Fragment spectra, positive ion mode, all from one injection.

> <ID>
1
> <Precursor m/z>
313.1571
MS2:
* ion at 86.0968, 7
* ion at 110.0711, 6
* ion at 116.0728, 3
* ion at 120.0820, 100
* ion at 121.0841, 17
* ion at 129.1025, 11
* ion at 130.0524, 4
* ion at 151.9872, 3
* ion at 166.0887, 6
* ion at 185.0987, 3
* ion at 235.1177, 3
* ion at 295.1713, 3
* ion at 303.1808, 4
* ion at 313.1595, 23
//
Likely Phe-Phe, NC(Cc1ccccc1)C(=O)NC(Cc1ccccc1)C(=O)O or a close isomer (C18H20N2O3, [M+H]+). Estimated probability 0.88. Elutes at 2.8 min.
Assigned peaks: 86.0968 C5H12N+; 120.0820 C8H10N+; 129.1025 C6H13N2O+; 313.1595 C18H21N2O3+ (precursor)
Ranked candidates for C18H20N2O3 [M+H]+: Phe-Phe, NC(Cc1ccccc1)C(=O)NC(Cc1ccccc1)C(=O)O (0.88); other (0.12)

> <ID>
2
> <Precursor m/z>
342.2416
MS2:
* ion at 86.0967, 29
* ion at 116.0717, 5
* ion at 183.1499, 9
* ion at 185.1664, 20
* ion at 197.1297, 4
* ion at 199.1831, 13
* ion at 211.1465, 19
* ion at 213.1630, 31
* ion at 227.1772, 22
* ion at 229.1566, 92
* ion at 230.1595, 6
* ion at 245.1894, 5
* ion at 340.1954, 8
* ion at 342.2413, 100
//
Tentatively diprotin A, CCC(C)C(N)C(=O)N1CCCC1C(=O)NC(C(=O)O)C(C)CC or a related isomer (C17H31N3O4, [M+H]+). Estimated probability 0.61. Elutes at 2.8 min.
Assigned peaks: 86.0967 C5H12N+; 116.0717 C5H10NO2+; 183.1499 C10H19N2O+; 185.1664 C10H21N2O+; 197.1297 C10H17N2O2+; 199.1831 C11H23N2O+; 211.1465 C11H19N2O2+; 227.1772 C12H23N2O2+; 229.1566 C11H21N2O3+; 342.2413 C17H32N3O4+ (precursor)
Ranked candidates for C17H31N3O4 [M+H]+: diprotin A, CCC(C)C(N)C(=O)N1CCCC1C(=O)NC(C(=O)O)C(C)CC (0.16); other (0.84)

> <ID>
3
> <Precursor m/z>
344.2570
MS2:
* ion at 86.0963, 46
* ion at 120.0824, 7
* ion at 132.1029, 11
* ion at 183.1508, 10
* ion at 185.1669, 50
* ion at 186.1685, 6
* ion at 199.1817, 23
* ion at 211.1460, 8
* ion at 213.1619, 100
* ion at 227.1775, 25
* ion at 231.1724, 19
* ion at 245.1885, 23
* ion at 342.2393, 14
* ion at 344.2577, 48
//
Tentatively Ile-Val-Leu, CCC(C)C(N)C(=O)NC(C(=O)NC(CC(C)C)C(=O)O)C(C)C or a related isomer (C17H33N3O4, [M+H]+). Estimated probability 0.50. Elutes at 2.9 min.
Assigned peaks: 86.0963 C5H12N+; 120.0824 C8H10N+; 132.1029 C6H14NO2+; 183.1508 C10H19N2O+; 185.1669 C10H21N2O+; 199.1817 C11H23N2O+; 211.1460 C11H19N2O2+; 213.1619 C11H21N2O2+; 227.1775 C12H23N2O2+; 231.1724 C11H23N2O3+; 245.1885 C12H25N2O3+; 344.2577 C17H34N3O4+ (precursor)

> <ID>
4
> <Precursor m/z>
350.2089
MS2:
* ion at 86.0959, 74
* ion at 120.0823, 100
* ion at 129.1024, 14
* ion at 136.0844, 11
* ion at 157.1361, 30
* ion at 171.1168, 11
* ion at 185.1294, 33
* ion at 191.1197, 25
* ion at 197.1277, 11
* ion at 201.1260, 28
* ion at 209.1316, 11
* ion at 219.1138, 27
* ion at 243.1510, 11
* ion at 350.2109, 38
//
Tentatively Ala-Leu-Phe, CC(C)CC(NC(=O)C(C)N)C(=O)NC(Cc1ccccc1)C(=O)O or a related isomer (C18H27N3O4, [M+H]+). Estimated probability 0.51. Elutes at 2.9 min.
Assigned peaks: 86.0959 C5H12N+; 120.0823 C8H10N+; 129.1024 C6H13N2O+; 171.1168 C13H15+; 185.1294 C9H17N2O2+; 191.1197 C11H15N2O+; 201.1260 C9H17N2O3+; 219.1138 C12H15N2O2+; 243.1510 C15H19N2O+; 350.2109 C18H28N3O4+ (precursor)
Ranked candidates for C18H27N3O4 [M+H]+: Ala-Phe-Leu, CC(C)CC(NC(=O)C(Cc1ccccc1)NC(=O)C(C)N)C(=O)O (0.16); Ala-Leu-Phe, CC(C)CC(NC(=O)C(C)N)C(=O)NC(Cc1ccccc1)C(=O)O (0.15); Ala-Phe-Ile, CCC(C)C(NC(=O)C(Cc1ccccc1)NC(=O)C(C)N)C(=O)O (0.08); Ala-Ile-Phe, CCC(C)C(NC(=O)C(C)N)C(=O)NC(Cc1ccccc1)C(=O)O (0.07); Leu-Ala-Phe, CC(C)CC(N)C(=O)NC(C)C(=O)NC(Cc1ccccc1)C(=O)O (0.05); other (0.49)

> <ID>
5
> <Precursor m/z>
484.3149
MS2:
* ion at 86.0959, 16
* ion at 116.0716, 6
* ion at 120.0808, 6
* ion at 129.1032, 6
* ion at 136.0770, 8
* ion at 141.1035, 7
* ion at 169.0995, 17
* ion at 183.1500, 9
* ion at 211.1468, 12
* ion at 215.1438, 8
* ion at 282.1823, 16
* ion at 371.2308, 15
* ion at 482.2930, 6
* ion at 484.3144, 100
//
Ion C23H42N5O6+, likely [M+H]+ of C23H41N5O6; structure open. A better scan would help confirm this. Estimated probability 0.89. Elutes at 2.8 min.
Assigned peaks: 86.0959 C5H12N+; 116.0716 C5H10NO2+; 120.0808 C8H10N+; 129.1032 C6H13N2O+; 136.0770 C8H10NO+; 141.1035 C7H13N2O+; 169.0995 C8H13N2O2+; 183.1500 C10H19N2O+; 211.1468 C11H19N2O2+; 215.1438 C15H19O+; 282.1823 C14H24N3O3+; 371.2308 C17H31N4O5+; 484.3144 C23H42N5O6+ (precursor)

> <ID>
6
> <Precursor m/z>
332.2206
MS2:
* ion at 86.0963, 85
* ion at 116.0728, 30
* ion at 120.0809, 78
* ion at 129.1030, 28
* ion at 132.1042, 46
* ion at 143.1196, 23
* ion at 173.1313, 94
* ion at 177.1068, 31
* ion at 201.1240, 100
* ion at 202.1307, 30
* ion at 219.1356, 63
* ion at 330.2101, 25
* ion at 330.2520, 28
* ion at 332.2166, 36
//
The ion is C15H30N3O5+. A better scan would help confirm this. Estimated probability 0.90. Elutes at 2.8 min.
Assigned peaks: 86.0963 C5H12N+; 120.0809 C8H10N+; 129.1030 C6H13N2O+; 143.1196 C7H15N2O+; 201.1240 C9H17N2O3+; 219.1356 C9H19N2O4+; 332.2166 C15H30N3O5+ (precursor)
Ranked candidates for C15H29N3O5 [M+H]+: Ser-Leu-Leu, CC(C)CC(NC(=O)C(CC(C)C)NC(=O)C(N)CO)C(=O)O (0.16); Ser-Ile-Ile, CCC(C)C(NC(=O)C(NC(=O)C(N)CO)C(C)CC)C(=O)O (0.13); Ser-Ile-Leu, CCC(C)C(NC(=O)C(N)CO)C(=O)NC(CC(C)C)C(=O)O (0.09); Ser-Leu-Ile, CCC(C)C(NC(=O)C(CC(C)C)NC(=O)C(N)CO)C(=O)O (0.07); other (0.55)

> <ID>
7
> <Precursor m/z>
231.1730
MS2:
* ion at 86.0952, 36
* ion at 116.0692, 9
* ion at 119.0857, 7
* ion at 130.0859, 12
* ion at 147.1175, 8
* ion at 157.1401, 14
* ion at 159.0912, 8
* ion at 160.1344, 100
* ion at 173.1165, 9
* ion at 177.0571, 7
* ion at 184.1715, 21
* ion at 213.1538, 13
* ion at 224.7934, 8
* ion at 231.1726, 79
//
Ion C11H23N2O3+, likely [M+H]+ of C11H22N2O3; structure open. A better scan would help confirm this. Estimated probability 0.93. Elutes at 2.8 min.
Assigned peaks: 119.0857 C9H11+; 130.0859 C6H12NO2+; 160.1344 C8H18NO2+; 231.1726 C11H23N2O3+ (precursor)
Ranked candidates for C11H22N2O3 [M+H]+: CCOC(=O)C(CC(C)C)NC(=O)C(C)N (0.30); ethyl 2-[[(2S)-2-aminopropanoyl]amino]-3-methylpentanoate, CCOC(=O)C(NC(=O)C(C)N)C(C)CC (0.13); other (0.57)

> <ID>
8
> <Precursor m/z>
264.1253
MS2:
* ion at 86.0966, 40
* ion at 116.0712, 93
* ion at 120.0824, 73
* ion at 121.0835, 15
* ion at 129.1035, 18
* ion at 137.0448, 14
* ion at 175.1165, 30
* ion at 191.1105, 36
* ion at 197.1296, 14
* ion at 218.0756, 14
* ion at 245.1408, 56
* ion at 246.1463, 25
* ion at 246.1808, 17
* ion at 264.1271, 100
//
Low-mass fragments fit 120.0824 C8H10N+, 116.0712 C5H10NO2+, 86.0966 C5H12N+. Often a marker: 120.0824 (phenylalanine immonium), 86.0966 (leucine or isoleucine immonium); isomers are possible. No confident formula. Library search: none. Elutes at 2.8 min.

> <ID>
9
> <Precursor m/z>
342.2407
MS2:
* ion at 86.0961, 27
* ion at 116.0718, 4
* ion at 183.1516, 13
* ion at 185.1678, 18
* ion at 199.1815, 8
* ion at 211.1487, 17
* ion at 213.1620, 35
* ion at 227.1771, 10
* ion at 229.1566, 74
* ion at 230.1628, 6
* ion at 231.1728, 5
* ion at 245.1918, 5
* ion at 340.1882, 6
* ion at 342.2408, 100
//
Tentatively diprotin A, CCC(C)C(N)C(=O)N1CCCC1C(=O)NC(C(=O)O)C(C)CC or a related isomer (C17H31N3O4, [M+H]+). Estimated probability 0.61. Elutes at 2.8 min.
Assigned peaks: 86.0961 C5H12N+; 116.0718 C5H10NO2+; 183.1516 C10H19N2O+; 199.1815 C11H23N2O+; 211.1487 C16H19+; 213.1620 C11H21N2O2+; 227.1771 C12H23N2O2+; 229.1566 C11H21N2O3+; 231.1728 C11H23N2O3+; 342.2408 C17H32N3O4+ (precursor)
Ranked candidates for C17H31N3O4 [M+H]+: diprotin A, CCC(C)C(N)C(=O)N1CCCC1C(=O)NC(C(=O)O)C(C)CC (0.16); other (0.84)

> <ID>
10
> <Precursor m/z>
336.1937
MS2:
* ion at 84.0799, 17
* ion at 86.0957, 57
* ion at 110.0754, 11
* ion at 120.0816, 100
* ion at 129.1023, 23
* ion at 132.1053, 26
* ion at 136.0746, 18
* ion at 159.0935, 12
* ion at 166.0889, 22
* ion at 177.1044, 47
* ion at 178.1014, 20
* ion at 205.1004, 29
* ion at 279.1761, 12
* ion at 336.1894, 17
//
Ion C17H26N3O4+, likely [M+H]+ of C17H25N3O4; structure open. A better scan would help confirm this. Estimated probability 0.81. Elutes at 2.8 min.
Assigned peaks: 84.0799 C5H10N+; 86.0957 C5H12N+; 120.0816 C8H10N+; 129.1023 C6H13N2O+; 159.0935 C10H11N2+; 177.1044 C10H13N2O+
Ranked candidates for C17H25N3O4 [M+H]+: Phe-Gly-Leu, CC(C)CC(NC(=O)CNC(=O)C(N)Cc1ccccc1)C(=O)O (0.13); Gly-Phe-Leu, CC(C)CC(NC(=O)C(Cc1ccccc1)NC(=O)CN)C(=O)O (0.05); Phe-Gly-Ile, CCC(C)C(NC(=O)CNC(=O)C(N)Cc1ccccc1)C(=O)O (0.04); Leu-Gly-Phe, CC(C)CC(N)C(=O)NCC(=O)NC(Cc1ccccc1)C(=O)O (0.03); other (0.75)

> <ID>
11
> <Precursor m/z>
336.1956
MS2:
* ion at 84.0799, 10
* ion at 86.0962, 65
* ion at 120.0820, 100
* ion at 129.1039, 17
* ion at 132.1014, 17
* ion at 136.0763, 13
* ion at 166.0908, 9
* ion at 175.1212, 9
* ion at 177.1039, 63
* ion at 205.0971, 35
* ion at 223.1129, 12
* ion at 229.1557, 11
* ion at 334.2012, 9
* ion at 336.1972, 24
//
Ion C17H26N3O4+, likely [M+H]+ of C17H25N3O4; structure open. Estimated probability 0.95. Elutes at 2.8 min.
Assigned peaks: 84.0799 C5H10N+; 86.0962 C5H12N+; 120.0820 C8H10N+; 129.1039 C6H13N2O+; 132.1014 C6H14NO2+; 136.0763 C8H10NO+; 177.1039 C10H13N2O+; 205.0971 C11H13N2O2+; 223.1129 C16H15O+; 229.1557 C11H21N2O3+; 336.1972 C17H26N3O4+ (precursor)
Ranked candidates for C17H25N3O4 [M+H]+: Gly-Phe-Leu, CC(C)CC(NC(=O)C(Cc1ccccc1)NC(=O)CN)C(=O)O (0.19); Gly-Phe-Ile, CCC(C)C(NC(=O)C(Cc1ccccc1)NC(=O)CN)C(=O)O (0.09); other (0.72)

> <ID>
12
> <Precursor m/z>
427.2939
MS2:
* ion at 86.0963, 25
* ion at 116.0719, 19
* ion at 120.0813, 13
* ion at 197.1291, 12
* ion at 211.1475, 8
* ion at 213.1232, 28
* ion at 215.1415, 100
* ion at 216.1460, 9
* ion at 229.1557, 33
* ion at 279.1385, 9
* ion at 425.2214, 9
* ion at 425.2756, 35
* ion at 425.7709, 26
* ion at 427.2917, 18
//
Ion C21H39N4O5+, likely [M+H]+ of C21H38N4O5; structure open. A better scan would help confirm this. Estimated probability 0.90. Elutes at 2.8 min.
Assigned peaks: 86.0963 C5H12N+; 116.0719 C5H10NO2+; 120.0813 C8H10N+; 197.1291 C10H17N2O2+; 211.1475 C16H19+; 213.1232 C10H17N2O3+; 215.1415 C10H19N2O3+; 229.1557 C11H21N2O3+; 427.2917 C21H39N4O5+ (precursor)

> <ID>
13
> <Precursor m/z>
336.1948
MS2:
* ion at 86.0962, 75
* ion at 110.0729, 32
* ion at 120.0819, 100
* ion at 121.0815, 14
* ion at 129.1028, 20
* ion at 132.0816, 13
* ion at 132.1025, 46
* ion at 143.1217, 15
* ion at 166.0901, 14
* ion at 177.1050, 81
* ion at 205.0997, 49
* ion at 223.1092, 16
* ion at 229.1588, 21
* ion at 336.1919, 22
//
Ion C17H26N3O4+, likely [M+H]+ of C17H25N3O4; structure open. Estimated probability 0.92. Elutes at 2.8 min.
Assigned peaks: 86.0962 C5H12N+; 110.0729 C5H8N3+; 120.0819 C8H10N+; 129.1028 C6H13N2O+; 132.0816 C9H10N+; 132.1025 C6H14NO2+; 205.0997 C11H13N2O2+; 223.1092 C11H15N2O3+; 229.1588 C16H21O+; 336.1919 C17H26N3O4+ (precursor)
Ranked candidates for C17H25N3O4 [M+H]+: Gly-Phe-Leu, CC(C)CC(NC(=O)C(Cc1ccccc1)NC(=O)CN)C(=O)O (0.19); Gly-Phe-Ile, CCC(C)C(NC(=O)C(Cc1ccccc1)NC(=O)CN)C(=O)O (0.09); other (0.72)

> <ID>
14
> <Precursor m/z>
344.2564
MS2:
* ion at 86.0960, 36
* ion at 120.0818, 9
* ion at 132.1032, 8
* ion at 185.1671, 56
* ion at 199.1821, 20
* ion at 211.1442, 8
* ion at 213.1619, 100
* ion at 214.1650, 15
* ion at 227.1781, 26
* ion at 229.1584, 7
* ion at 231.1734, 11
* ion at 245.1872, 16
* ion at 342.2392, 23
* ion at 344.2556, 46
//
Tentatively Ile-Val-Leu, CCC(C)C(N)C(=O)NC(C(=O)NC(CC(C)C)C(=O)O)C(C)C or a related isomer (C17H33N3O4, [M+H]+). Class: Polypeptides. Estimated probability 0.51. Elutes at 2.9 min.
Assigned peaks: 86.0960 C5H12N+; 120.0818 C8H10N+; 132.1032 C6H14NO2+; 185.1671 C10H21N2O+; 199.1821 C11H23N2O+; 211.1442 C11H19N2O2+; 213.1619 C11H21N2O2+; 227.1781 C12H23N2O2+; 231.1734 C11H23N2O3+; 245.1872 C12H25N2O3+; 344.2556 C17H34N3O4+ (precursor)

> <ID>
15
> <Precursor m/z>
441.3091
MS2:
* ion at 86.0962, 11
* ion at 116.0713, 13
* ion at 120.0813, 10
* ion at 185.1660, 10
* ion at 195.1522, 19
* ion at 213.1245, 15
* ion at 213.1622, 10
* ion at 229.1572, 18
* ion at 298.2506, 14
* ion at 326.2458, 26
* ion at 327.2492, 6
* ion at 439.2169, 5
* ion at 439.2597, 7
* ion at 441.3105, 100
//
Ion C22H41N4O5+, likely [M+H]+ of C22H40N4O5; structure open. Estimated probability 0.90. Elutes at 2.8 min.
Assigned peaks: 86.0962 C5H12N+; 116.0713 C5H10NO2+; 120.0813 C8H10N+; 185.1660 C10H21N2O+; 213.1245 C10H17N2O3+; 213.1622 C11H21N2O2+; 229.1572 C11H21N2O3+; 298.2506 C16H32N3O2+; 326.2458 C17H32N3O3+; 441.3105 C22H41N4O5+ (precursor)

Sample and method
Organism: Mus musculus
Mass spectrometer: maXis
Antibiotics: none
Material: feces
Method: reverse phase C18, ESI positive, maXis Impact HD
Treatment: high-fat diet
Genotype: Cd8a knockout
Strain: C57Bl/6
Health: obese, CD8KO
Time: 11 months
Extract: ethanol-water (9:1)
Project: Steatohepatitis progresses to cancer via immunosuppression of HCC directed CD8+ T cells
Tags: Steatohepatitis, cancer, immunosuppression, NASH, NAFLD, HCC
